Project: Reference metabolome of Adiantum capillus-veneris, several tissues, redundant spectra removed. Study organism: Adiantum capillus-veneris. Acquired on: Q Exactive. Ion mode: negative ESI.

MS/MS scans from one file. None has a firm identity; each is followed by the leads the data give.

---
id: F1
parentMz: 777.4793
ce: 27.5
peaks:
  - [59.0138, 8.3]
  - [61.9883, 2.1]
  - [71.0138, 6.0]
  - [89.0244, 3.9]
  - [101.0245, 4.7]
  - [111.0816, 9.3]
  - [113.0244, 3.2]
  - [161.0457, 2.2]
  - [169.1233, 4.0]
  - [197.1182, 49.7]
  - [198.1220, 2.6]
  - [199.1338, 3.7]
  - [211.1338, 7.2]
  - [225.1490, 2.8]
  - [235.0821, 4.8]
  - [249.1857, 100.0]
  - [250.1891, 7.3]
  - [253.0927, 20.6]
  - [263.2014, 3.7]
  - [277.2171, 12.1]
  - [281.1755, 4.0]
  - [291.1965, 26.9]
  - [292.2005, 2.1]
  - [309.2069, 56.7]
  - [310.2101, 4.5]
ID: By mass alone: 111.0816 C7H11O-, 71.0138 C3H3O2-, 59.0138 C2H3O2-.

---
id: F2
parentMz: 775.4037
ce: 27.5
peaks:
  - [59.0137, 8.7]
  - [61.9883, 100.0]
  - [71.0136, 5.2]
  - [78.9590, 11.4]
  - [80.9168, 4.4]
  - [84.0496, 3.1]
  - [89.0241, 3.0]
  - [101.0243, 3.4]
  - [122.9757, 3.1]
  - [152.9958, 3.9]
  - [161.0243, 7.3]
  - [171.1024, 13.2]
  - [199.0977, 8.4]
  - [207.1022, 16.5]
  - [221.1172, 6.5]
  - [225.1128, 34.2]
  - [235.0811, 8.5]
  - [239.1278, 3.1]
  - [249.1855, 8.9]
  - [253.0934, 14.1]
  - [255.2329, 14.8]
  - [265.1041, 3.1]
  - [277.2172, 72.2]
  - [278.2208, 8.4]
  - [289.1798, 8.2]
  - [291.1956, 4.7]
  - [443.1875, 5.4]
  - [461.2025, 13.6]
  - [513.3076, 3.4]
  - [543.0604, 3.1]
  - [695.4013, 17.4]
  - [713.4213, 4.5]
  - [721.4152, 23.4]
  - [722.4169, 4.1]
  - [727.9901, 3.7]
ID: By mass alone: 71.0136 C3H3O2-, 59.0137 C2H3O2-.

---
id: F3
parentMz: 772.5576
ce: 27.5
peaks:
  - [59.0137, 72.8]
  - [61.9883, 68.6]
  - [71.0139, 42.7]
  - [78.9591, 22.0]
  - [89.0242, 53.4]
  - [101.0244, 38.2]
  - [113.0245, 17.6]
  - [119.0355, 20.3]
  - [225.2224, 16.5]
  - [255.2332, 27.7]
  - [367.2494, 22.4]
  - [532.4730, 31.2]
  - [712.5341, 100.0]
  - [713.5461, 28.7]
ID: The ion is C42H78NO11-. Confidence 0.93.
Assigned peaks: 713.5461 C40H75NO9-•; 367.2494 C21H35O5-; 255.2332 C16H31O2-; 225.2224 C15H29O-; 119.0355 C4H7O4-; 113.0245 C5H5O3-; 101.0244 C4H5O3-; 89.0242 C3H5O3-; 71.0139 C3H3O2-; 59.0137 C2H3O2-

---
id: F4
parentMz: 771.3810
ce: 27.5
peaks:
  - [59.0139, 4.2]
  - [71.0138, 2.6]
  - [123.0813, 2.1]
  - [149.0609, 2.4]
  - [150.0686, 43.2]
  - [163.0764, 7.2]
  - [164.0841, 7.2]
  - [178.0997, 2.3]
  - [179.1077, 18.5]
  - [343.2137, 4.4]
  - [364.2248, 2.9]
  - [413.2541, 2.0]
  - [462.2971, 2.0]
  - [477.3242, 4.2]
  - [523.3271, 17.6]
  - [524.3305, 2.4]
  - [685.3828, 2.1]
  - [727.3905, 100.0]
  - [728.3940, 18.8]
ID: Tentative composition C38H59O16-. Confidence 0.73.
Assigned peaks: 727.3905 C37H59O14- (loss of CO2); 477.3242 C28H45O6-; 343.2137 C18H31O6-; 179.1077 C11H15O2-; 163.0764 C10H11O2-; 150.0686 C9H10O2-•; 59.0139 C2H3O2-

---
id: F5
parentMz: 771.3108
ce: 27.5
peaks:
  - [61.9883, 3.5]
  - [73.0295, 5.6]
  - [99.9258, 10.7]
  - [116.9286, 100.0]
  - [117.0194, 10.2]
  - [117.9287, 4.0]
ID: By mass alone: 117.0194 C4H5O4-, 73.0295 C3H5O2-.

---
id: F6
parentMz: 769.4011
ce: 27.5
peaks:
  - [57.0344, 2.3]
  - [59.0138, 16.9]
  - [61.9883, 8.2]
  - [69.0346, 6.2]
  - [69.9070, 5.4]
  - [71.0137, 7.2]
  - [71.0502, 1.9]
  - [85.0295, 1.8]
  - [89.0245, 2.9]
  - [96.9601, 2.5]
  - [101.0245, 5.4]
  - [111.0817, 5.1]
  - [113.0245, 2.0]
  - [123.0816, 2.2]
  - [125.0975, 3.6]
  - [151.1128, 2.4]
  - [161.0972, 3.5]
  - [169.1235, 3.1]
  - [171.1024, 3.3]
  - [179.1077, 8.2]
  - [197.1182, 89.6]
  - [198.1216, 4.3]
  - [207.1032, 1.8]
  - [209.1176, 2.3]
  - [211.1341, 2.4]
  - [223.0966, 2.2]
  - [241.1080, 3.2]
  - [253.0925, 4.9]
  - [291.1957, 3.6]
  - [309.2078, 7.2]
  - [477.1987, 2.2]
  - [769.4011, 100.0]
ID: By mass alone: 111.0817 C7H11O-, 101.0245 C4H5O3-, 71.0137 C3H3O2-, 69.0346 C4H5O-, 59.0138 C2H3O2-.

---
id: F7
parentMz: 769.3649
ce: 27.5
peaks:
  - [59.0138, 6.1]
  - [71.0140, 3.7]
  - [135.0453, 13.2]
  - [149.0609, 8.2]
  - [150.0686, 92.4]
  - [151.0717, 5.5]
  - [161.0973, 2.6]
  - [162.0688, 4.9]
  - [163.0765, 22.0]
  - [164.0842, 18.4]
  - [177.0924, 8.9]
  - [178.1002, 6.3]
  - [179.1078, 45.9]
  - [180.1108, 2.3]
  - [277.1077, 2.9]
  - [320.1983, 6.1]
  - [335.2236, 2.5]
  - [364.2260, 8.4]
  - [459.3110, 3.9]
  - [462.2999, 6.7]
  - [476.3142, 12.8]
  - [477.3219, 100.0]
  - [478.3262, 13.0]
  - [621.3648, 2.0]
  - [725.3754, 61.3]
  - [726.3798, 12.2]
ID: Precursor loses CO2 to 725.3754. By mass alone: 59.0138 C2H3O2-.

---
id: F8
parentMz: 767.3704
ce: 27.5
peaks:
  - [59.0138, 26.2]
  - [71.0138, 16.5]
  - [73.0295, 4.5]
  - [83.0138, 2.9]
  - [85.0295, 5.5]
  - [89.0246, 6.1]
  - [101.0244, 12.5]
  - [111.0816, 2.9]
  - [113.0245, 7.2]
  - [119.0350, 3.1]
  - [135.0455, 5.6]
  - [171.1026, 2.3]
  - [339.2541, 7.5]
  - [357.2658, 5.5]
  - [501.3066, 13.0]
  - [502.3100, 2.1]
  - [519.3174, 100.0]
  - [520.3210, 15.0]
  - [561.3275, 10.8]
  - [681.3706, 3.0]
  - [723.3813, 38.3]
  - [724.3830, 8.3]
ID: Precursor loses CO2 to 723.3813. By mass alone: 113.0245 C5H5O3-, 101.0244 C4H5O3-, 89.0246 C3H5O3-, 85.0295 C4H5O2-, 71.0138 C3H3O2-, 59.0138 C2H3O2-.

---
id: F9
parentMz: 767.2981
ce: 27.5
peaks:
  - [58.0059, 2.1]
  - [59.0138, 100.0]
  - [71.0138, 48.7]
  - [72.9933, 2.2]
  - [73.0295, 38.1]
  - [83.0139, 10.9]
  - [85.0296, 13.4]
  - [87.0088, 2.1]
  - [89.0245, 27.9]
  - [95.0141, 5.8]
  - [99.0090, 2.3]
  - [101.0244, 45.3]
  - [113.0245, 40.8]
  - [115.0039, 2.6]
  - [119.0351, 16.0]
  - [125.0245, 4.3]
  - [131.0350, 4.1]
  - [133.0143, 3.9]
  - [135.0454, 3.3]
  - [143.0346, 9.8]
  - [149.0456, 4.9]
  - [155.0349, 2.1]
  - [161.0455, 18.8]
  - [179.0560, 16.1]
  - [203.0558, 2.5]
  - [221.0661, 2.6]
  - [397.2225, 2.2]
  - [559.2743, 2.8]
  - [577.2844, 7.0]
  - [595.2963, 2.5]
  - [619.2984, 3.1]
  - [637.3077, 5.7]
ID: Tentative composition C33H51O20-. Confidence 0.78.
Assigned peaks: 637.3077 C29H49O15- (loss of C4H2O5); 179.0560 C6H11O6-; 161.0455 C6H9O5-; 149.0456 C5H9O5-; 143.0346 C6H7O4-; 131.0350 C5H7O4-; 125.0245 C6H5O3-; 119.0351 C4H7O4-; 113.0245 C5H5O3-; 101.0244 C4H5O3-; 95.0141 C5H3O2-; 89.0245 C3H5O3-; 85.0296 C4H5O2-; 83.0139 C4H3O2-; 73.0295 C3H5O2-; 71.0138 C3H3O2-; 59.0138 C2H3O2-

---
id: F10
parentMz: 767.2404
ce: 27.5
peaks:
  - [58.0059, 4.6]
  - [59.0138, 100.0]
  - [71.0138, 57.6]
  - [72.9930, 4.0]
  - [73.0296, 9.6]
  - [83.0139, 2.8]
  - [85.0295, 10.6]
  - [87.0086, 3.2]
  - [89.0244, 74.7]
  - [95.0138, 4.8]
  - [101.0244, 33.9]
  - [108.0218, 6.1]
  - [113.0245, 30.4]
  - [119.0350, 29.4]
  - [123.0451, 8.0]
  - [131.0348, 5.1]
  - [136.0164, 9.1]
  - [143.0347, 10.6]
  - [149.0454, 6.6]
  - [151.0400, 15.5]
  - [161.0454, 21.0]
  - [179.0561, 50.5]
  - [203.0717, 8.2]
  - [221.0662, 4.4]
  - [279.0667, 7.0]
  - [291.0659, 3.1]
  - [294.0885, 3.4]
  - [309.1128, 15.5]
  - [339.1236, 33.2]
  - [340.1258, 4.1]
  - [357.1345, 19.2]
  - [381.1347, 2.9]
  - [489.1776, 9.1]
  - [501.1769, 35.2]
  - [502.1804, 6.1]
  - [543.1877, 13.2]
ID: C35H43O19-; most likely C35H44O19 as [M-H]-. No structure assigned. Confidence 0.84.
Assigned peaks: 543.1877 C28H31O11-; 501.1769 C26H29O10-; 489.1776 C25H29O10-; 357.1345 C20H21O6-; 339.1236 C20H19O5-; 279.0667 C17H11O4-; 221.0662 C8H13O7-; 203.0717 C12H11O3-; 179.0561 C6H11O6-; 161.0454 C6H9O5-; 151.0400 C8H7O3-; 149.0454 C5H9O5-; 143.0347 C6H7O4-; 131.0348 C5H7O4-; 123.0451 C7H7O2-; 119.0350 C4H7O4-; 113.0245 C5H5O3-; 101.0244 C4H5O3-; 95.0138 C5H3O2-; 89.0244 C3H5O3-; 85.0295 C4H5O2-; 73.0296 C3H5O2-; 72.9930 C2HO3-; 71.0138 C3H3O2-; 59.0138 C2H3O2-

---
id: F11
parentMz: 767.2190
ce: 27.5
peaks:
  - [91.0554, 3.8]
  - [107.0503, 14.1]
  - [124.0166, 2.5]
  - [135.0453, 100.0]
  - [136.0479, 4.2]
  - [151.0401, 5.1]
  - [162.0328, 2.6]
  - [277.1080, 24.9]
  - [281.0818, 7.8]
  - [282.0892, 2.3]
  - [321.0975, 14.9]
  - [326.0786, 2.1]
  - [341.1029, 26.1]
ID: By mass alone: 151.0401 C8H7O3-, 107.0503 C7H7O-.

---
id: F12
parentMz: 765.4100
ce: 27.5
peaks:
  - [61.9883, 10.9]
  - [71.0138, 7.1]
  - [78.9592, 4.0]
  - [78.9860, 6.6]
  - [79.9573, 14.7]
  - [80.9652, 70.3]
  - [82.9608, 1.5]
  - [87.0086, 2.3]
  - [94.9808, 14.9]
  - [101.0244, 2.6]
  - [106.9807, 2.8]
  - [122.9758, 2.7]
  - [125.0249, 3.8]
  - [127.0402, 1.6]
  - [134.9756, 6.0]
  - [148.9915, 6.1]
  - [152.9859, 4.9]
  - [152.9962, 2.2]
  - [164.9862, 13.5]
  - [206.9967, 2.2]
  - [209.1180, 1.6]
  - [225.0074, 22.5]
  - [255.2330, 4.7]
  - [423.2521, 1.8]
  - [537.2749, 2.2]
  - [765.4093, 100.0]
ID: Tentative composition C37H65O14S-. Confidence 0.50.
Assigned peaks: 765.4093 C37H65O14S- precursor; 255.2330 C16H31O2-; 225.0074 C6H9O7S-; 164.9862 C4H5O5S-; 152.9859 C3H5O5S-; 148.9915 C4H5O4S-; 134.9756 C3H3O4S-; 125.0249 C6H5O3-; 94.9808 CH3O3S-; 80.9652 HO3S-; 78.9860 CH3O2S-; 71.0138 C3H3O2-

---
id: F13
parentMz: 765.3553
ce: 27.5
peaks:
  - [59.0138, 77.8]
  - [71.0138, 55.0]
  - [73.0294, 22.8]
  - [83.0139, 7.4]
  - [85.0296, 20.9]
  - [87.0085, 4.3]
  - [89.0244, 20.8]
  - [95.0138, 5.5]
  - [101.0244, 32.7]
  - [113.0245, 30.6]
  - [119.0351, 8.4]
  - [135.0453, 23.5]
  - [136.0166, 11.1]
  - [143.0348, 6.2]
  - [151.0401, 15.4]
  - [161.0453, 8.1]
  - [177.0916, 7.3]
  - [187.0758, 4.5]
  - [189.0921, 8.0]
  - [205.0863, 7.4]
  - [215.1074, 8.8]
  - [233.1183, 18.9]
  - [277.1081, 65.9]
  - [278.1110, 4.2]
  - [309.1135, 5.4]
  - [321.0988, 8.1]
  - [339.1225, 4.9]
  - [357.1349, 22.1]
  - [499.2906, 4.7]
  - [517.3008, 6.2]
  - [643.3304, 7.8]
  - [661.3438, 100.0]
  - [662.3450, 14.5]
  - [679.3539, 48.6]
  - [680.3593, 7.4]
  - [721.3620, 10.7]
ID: C35H57O18-; most likely C35H58O18 as [M-H]-. No structure assigned. Confidence 0.72.
Assigned peaks: 661.3438 C32H53O14- (loss of C3H4O4); 357.1349 C20H21O6-; 321.0988 C16H17O7-; 309.1135 C19H17O4-; 277.1081 C15H17O5-; 233.1183 C14H17O3-; 215.1074 C14H15O2-; 189.0921 C12H13O2-; 177.0916 C11H13O2-; 161.0453 C6H9O5-; 151.0401 C8H7O3-; 143.0348 C6H7O4-; 136.0166 C7H4O3-•; 135.0453 C8H7O2-; 119.0351 C4H7O4-; 113.0245 C5H5O3-; 101.0244 C4H5O3-; 95.0138 C5H3O2-; 89.0244 C3H5O3-; 87.0085 C3H3O3-; 85.0296 C4H5O2-; 83.0139 C4H3O2-; 73.0294 C3H5O2-; 71.0138 C3H3O2-; 59.0138 C2H3O2-

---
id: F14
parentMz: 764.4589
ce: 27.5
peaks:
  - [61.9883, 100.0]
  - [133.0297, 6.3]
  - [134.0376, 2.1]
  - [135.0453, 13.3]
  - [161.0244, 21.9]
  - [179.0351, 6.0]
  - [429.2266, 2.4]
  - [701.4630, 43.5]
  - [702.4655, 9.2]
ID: Tentative composition C41H66NO12-. Confidence 0.61.
Assigned peaks: 179.0351 C9H7O4-; 161.0244 C9H5O3-; 135.0453 C8H7O2-; 133.0297 C8H5O2-

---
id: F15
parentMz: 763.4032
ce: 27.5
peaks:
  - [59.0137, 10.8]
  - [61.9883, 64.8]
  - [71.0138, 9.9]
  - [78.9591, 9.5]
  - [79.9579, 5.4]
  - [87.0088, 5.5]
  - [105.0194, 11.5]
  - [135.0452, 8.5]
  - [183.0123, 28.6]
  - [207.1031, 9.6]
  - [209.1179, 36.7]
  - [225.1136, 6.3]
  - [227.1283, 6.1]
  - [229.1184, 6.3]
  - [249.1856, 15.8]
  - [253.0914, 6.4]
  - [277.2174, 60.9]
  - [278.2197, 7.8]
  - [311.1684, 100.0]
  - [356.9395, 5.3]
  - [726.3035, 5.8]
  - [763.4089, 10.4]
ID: By mass alone: 105.0194 C3H5O4-, 87.0088 C3H3O3-, 71.0138 C3H3O2-, 59.0137 C2H3O2-.
